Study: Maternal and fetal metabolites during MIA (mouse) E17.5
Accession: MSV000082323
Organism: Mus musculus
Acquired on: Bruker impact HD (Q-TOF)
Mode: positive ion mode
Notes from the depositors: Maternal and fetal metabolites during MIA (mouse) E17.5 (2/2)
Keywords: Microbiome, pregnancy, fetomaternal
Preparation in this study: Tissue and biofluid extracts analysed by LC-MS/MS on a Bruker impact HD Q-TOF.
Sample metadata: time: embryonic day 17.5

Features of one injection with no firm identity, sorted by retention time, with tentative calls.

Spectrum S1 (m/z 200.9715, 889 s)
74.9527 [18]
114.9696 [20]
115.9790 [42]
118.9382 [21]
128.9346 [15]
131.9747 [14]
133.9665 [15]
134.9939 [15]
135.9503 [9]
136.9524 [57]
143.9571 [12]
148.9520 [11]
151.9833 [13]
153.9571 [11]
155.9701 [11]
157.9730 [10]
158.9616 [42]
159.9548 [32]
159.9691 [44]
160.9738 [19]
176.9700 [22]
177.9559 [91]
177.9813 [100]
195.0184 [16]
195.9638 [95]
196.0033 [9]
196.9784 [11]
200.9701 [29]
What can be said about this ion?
Best ion formula, uncertain: C9H3ClNaO2+. Much of the strong signal is not assigned to this ion.

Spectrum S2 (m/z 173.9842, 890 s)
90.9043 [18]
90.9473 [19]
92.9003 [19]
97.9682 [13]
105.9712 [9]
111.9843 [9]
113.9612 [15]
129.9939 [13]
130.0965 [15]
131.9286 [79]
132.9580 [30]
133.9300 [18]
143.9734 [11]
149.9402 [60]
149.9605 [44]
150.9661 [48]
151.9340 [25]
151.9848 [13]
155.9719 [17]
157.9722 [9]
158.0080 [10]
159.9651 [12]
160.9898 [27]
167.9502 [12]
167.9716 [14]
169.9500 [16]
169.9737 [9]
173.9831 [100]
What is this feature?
Likely inorganic or metal-containing ion. Estimated probability 0.65.

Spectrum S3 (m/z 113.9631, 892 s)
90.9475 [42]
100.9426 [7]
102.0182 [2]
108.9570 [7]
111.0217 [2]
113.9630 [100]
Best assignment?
Likely inorganic or metal-containing ion. Estimated probability 0.80.

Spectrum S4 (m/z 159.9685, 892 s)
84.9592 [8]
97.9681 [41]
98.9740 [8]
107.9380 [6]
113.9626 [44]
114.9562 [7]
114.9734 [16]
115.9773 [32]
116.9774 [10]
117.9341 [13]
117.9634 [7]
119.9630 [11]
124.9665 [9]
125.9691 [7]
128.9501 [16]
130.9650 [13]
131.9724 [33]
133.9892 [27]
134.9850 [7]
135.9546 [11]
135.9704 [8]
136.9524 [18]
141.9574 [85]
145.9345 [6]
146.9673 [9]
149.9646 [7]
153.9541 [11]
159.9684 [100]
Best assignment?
Likely inorganic or metal-containing ion. Estimated probability 0.65.

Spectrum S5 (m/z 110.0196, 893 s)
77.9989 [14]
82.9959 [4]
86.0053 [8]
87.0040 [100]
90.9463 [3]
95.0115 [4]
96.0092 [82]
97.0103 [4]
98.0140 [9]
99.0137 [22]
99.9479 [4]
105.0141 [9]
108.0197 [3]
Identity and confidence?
Probably not a sample metabolite as such: magnesium adduct ion, MgC2H7O2Na+. A better scan would help confirm this. Estimated probability 0.80.

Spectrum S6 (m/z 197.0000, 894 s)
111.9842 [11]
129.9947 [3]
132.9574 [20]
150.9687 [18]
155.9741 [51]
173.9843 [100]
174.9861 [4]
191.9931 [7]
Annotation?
Likely inorganic or metal-containing ion. Estimated probability 0.80.

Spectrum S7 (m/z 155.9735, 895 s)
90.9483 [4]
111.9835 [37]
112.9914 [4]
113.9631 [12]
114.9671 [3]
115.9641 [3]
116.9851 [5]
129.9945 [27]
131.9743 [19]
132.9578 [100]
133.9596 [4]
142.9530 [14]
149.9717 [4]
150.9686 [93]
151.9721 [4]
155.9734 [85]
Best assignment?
Likely inorganic or metal-containing ion. Estimated probability 0.80.

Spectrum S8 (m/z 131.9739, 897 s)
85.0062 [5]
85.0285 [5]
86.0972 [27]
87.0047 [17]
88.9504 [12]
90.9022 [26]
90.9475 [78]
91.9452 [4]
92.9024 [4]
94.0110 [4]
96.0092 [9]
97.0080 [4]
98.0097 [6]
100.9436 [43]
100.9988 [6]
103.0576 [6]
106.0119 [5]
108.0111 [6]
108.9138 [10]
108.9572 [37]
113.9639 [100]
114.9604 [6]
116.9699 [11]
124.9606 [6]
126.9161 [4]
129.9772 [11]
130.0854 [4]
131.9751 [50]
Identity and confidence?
Likely inorganic or metal-containing ion. Estimated probability 0.80.

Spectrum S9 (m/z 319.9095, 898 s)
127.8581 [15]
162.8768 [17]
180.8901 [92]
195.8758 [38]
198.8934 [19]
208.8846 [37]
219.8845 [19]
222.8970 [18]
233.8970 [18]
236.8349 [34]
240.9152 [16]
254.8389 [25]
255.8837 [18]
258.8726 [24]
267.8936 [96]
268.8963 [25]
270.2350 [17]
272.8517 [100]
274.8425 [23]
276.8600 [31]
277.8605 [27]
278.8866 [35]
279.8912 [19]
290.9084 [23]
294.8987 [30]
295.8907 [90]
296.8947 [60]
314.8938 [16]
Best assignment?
Likely inorganic or metal-containing ion. Estimated probability 0.65.

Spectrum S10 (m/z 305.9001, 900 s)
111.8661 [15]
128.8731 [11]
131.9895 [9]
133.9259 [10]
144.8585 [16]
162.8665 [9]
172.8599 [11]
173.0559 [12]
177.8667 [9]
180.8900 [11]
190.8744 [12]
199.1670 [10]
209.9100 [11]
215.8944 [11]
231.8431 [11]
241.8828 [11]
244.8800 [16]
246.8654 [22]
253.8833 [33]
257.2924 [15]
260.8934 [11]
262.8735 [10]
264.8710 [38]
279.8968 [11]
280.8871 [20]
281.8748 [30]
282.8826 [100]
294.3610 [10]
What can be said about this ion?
Likely inorganic or metal-containing ion. Estimated probability 0.65.

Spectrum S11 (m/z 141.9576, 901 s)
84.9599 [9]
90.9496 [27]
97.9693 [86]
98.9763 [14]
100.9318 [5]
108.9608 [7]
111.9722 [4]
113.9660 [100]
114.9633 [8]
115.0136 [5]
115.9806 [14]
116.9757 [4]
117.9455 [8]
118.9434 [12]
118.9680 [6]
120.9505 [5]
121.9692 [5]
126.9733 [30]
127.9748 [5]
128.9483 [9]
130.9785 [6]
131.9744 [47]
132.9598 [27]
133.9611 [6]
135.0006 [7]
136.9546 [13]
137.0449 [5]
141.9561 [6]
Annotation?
Likely inorganic or metal-containing ion. Estimated probability 0.80.

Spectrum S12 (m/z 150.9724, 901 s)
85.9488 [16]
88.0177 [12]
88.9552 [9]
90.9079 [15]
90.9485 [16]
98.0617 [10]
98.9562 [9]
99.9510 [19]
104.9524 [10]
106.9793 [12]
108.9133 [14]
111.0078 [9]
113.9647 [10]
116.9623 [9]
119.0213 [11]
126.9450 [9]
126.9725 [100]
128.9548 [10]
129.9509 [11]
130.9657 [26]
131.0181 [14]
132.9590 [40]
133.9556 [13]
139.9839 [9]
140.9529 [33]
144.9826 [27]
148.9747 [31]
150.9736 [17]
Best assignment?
Likely inorganic or metal-containing ion. Estimated probability 0.65.
